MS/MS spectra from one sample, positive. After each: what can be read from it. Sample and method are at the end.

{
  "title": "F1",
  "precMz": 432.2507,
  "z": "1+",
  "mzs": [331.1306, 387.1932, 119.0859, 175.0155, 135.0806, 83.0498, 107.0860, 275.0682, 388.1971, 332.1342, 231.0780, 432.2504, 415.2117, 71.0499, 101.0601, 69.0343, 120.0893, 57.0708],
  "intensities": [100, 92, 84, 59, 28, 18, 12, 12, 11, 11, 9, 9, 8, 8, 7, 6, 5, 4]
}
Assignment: Neutral losses: C2H7N to 387.1932. Small ions: 119.0859 C9H11+, 107.0860 C8H11+, 83.0498 C5H7O+, 71.0499 C4H7O+, 69.0343 C4H5O+. Candidate ion formulas, none certain: C21H39NO6P+ 0.28. RT 54 s.

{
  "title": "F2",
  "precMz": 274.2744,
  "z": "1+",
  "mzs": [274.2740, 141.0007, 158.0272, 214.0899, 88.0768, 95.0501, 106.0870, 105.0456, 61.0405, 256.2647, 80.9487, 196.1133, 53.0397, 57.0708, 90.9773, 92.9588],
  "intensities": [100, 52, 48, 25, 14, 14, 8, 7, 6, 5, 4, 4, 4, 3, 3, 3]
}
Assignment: Composition C16H36NO2+; not identified further. RT 33 s.

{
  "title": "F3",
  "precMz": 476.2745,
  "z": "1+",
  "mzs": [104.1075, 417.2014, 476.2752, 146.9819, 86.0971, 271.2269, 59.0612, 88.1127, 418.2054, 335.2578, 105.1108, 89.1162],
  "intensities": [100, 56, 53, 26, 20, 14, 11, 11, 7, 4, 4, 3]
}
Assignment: A weak lead: LPC 13:0, C21H44NO7P, [M+Na]+. RT 57 s.
Peak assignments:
86.0971 C5H12N+
88.1127 C5H14N+
104.1075 C5H14NO+
146.9819 C2H5NaO4P+
271.2269 C16H31O3+
417.2014 C18H35NaO7P+ (C3H9N lost)
476.2752 C21H44NNaO7P+ (precursor)

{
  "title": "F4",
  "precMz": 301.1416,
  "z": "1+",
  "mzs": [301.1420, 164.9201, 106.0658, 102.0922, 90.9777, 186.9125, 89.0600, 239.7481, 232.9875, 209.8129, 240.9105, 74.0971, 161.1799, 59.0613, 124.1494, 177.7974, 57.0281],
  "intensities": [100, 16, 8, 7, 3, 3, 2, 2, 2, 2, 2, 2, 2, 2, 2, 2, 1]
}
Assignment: Small ions: 106.0658 C7H8N+, 102.0922 C5H12NO+, 89.0600 C4H9O2+, 74.0971 C4H12N+, 59.0613 C2H7N2+. RT 30 s.

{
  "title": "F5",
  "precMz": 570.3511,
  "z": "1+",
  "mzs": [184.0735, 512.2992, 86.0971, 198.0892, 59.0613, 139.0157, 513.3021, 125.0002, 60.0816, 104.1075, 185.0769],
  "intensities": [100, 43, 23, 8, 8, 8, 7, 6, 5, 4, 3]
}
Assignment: Best ion formula, uncertain: C30H53NO7P+. This scan alone may not settle the call. RT 62 s.
Peak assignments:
60.0816 C3H10N+
86.0971 C5H12N+
125.0002 C2H6O4P+
139.0157 C3H8O4P+
198.0892 C6H17NO4P+

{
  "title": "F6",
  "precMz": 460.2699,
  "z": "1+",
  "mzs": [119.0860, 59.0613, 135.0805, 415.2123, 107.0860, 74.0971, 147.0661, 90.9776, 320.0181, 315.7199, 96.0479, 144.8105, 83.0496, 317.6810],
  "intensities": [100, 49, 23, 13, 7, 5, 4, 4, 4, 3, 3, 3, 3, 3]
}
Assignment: Neutral losses: C2H7N to 415.2123. Small ions: 119.0860 C9H11+, 107.0860 C8H11+, 59.0613 C2H7N2+. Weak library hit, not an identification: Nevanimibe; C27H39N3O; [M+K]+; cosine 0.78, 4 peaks. RT 36 s.

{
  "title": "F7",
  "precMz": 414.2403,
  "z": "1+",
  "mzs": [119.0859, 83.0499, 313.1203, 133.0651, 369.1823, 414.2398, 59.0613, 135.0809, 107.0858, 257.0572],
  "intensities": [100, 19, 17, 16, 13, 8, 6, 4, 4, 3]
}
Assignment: Neutral losses: C2H7N to 369.1823. Small ions: 119.0859 C9H11+, 83.0499 C5H7O+, 59.0613 C2H7N2+. Candidate ion formulas, none certain: C21H37NO5P+ 0.22; C23H32N3O4+ 0.09. RT 57 s.

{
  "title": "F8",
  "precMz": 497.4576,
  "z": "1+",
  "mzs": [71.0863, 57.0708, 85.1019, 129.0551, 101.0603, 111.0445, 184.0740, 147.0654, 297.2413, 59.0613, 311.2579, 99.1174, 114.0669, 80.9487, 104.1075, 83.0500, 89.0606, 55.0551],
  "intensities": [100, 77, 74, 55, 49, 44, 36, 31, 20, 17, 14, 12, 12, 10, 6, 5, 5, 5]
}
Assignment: Candidate ion formulas, none certain: C31H61O4+ 0.83. The first would be C31H60O4 as [M+H]+. Assuming C31H61O4+: fragment formulas: 311.2579 C19H35O3+, 147.0654 C6H11O4+, 129.0551 C6H9O3+, 111.0445 C6H7O2+, 101.0603 C5H9O2+, 99.1174 C7H15+, 85.1019 C6H13+, 83.0500 C5H7O+, 71.0863 C5H11+, 57.0708 C4H9+, 55.0551 C4H7+. RT 38 s.

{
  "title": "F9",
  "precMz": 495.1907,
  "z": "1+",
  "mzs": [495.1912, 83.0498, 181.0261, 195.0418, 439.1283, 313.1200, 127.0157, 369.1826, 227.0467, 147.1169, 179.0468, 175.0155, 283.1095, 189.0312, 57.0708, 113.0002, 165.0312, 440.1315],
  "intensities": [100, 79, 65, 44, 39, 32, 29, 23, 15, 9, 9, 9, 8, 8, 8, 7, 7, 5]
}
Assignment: Neutral losses: C4H8 to 439.1283. Small ions: 147.1169 C11H15+, 83.0498 C5H7O+, 57.0708 C4H9+. Candidate ion formulas, none certain: C21H37O9P2+ 0.28. RT 52 s.

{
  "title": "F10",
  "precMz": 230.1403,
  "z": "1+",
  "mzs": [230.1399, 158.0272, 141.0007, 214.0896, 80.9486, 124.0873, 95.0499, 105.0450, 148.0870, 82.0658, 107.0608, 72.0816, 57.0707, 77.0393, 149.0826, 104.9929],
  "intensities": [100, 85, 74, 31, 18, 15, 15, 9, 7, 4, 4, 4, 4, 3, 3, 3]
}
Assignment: Best ion formula, uncertain: C11H20NO4+. This scan alone may not settle the call. Some main peaks are unassigned, so the spectrum may be mixed. RT 28 s.

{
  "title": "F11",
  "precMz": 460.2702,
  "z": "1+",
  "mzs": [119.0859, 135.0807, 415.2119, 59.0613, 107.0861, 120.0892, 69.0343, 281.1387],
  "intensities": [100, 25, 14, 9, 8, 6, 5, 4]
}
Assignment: Small ions: 119.0859 C9H11+, 107.0861 C8H11+, 59.0613 C2H7N2+. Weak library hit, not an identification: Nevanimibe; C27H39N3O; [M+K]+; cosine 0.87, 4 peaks. RT 50 s.

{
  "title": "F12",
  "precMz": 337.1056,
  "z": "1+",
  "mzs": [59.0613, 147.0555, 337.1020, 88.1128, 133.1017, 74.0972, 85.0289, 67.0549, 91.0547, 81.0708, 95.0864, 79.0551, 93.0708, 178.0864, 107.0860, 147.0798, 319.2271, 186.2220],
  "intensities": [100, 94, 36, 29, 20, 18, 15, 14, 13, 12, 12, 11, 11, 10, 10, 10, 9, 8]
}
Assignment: Best ion formula, uncertain: C20H17O5+. This spectrum alone may not be enough to confirm it. Some main peaks are unassigned, so the spectrum may be mixed. RT 49 s.

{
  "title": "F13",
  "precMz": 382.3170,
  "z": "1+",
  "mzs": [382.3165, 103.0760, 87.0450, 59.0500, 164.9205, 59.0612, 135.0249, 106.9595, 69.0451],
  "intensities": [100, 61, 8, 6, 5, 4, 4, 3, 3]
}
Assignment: Small ions: 87.0450 C4H7O2+, 69.0451 C3H5N2+, 59.0612 C2H7N2+, 59.0500 C3H7O+. RT 29 s.

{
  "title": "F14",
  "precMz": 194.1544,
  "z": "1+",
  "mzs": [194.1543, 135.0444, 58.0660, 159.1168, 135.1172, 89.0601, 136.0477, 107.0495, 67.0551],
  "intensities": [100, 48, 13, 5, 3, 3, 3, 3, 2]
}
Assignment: Likely formula C12H19NO ([M+H]+, ion C12H20NO+). RT 35 s.

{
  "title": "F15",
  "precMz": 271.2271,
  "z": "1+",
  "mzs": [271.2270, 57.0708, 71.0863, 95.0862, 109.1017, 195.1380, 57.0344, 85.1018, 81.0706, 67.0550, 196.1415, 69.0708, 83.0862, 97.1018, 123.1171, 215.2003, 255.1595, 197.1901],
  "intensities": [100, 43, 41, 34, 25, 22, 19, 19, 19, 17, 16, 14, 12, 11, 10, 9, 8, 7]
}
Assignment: A weak lead: MG 13:0, C16H32O4, [M+H-H2O]+. RT 55 s.
Peak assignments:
57.0344 C3H5O+
57.0708 C4H9+
67.0550 C5H7+
69.0708 C5H9+
71.0863 C5H11+
81.0706 C6H9+
83.0862 C6H11+
85.1018 C6H13+
95.0862 C7H11+
97.1018 C7H13+
109.1017 C8H13+
123.1171 C9H15+
197.1901 C13H25O+ (C3H6O2 lost)
215.2003 C13H27O2+ (C3H4O lost)
271.2270 C16H31O3+ (precursor)

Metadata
Organism or sample type: Homo sapiens
Material: plasma
Extract: chloroform/methanol (2:1)
Project: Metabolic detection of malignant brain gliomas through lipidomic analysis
